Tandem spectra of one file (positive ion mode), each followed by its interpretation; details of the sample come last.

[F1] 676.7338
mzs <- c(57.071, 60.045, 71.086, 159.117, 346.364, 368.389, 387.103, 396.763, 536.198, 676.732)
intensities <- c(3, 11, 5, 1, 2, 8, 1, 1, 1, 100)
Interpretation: Candidate ion formulas, none certain: C46H94NO+ 0.56. If C46H94NO+: fragment formulas: 368.389 C24H50NO+, 71.086 C5H11+, 57.071 C4H9+. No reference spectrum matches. RT 821 s.

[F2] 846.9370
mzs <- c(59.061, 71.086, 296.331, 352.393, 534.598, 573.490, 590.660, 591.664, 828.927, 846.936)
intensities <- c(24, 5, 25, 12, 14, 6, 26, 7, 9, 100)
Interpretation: Neutral losses: H2O to 828.927. Small ions: 71.086 C5H11+, 59.061 C2H7N2+. No confident formula. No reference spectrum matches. RT 823 s.

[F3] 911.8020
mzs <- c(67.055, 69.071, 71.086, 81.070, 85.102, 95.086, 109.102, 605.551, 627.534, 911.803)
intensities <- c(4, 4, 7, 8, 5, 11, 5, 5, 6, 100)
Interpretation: Likely formula C57H108O6 ([M+Na]+, ion C57H108NaO6+). Class: Glycerolipids. (p = 0.76). RT 825 s.
Peak assignments: m/z 911.803 C57H108NaO6+ (precursor); m/z 627.534 C39H72NaO4+; m/z 109.102 C8H13+; m/z 95.086 C7H11+; m/z 85.102 C6H13+; m/z 81.070 C6H9+; m/z 71.086 C5H11+; m/z 69.071 C5H9+; m/z 67.055 C5H7+

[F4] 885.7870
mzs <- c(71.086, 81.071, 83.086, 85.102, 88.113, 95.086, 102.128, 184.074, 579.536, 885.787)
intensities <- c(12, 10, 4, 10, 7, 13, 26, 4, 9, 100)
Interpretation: The ion is C55H106NaO6+. Class: Glycerolipids. (p = 0.97). RT 825 s.
Peak assignments: m/z 885.787 C55H106NaO6+ (precursor); m/z 95.086 C7H11+; m/z 85.102 C6H13+; m/z 83.086 C6H11+; m/z 81.071 C6H9+; m/z 71.086 C5H11+

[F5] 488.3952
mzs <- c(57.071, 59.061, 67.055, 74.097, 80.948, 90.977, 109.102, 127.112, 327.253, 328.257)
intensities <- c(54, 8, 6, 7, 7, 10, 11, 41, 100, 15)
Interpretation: Best ion formula, uncertain: C27H54NO6+. RT 827 s.
Peak assignments: m/z 327.253 C19H35O4+; m/z 127.112 C8H15O+; m/z 109.102 C8H13+; m/z 67.055 C5H7+; m/z 57.071 C4H9+

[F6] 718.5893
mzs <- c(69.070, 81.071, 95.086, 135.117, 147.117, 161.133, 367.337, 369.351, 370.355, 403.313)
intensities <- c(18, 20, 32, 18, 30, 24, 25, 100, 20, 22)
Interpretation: Best ion formula, uncertain: C45H81ClNO3+. (p = 0.53). RT 828 s.
Peak assignments: m/z 403.313 C27H44Cl+; m/z 369.351 C27H45+; m/z 367.337 C27H43+; m/z 161.133 C12H17+; m/z 147.117 C11H15+; m/z 135.117 C10H15+; m/z 95.086 C7H11+; m/z 81.071 C6H9+; m/z 69.070 C5H9+

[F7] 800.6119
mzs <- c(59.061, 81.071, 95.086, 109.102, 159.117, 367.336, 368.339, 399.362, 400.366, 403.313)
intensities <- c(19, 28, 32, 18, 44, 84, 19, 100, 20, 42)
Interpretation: Small ions: 159.117 C12H15+, 109.102 C8H13+, 95.086 C7H11+, 81.071 C6H9+, 59.061 C2H7N2+. No confident formula. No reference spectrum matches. RT 830 s.

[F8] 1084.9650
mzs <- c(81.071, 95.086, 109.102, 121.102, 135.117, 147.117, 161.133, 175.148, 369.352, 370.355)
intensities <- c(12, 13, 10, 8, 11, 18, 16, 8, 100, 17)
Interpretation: Small ions: 161.133 C12H17+, 147.117 C11H15+, 135.117 C10H15+, 121.102 C9H13+, 109.102 C8H13+, 95.086 C7H11+, 81.071 C6H9+. No confident formula. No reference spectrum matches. RT 832 s.

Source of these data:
Source: Homo sapiens
Material: plasma
Extract: chloroform/methanol (2:1)
Title: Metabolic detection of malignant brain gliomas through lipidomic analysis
Tags: Malignant brain gliomas, Lipidomics
MassIVE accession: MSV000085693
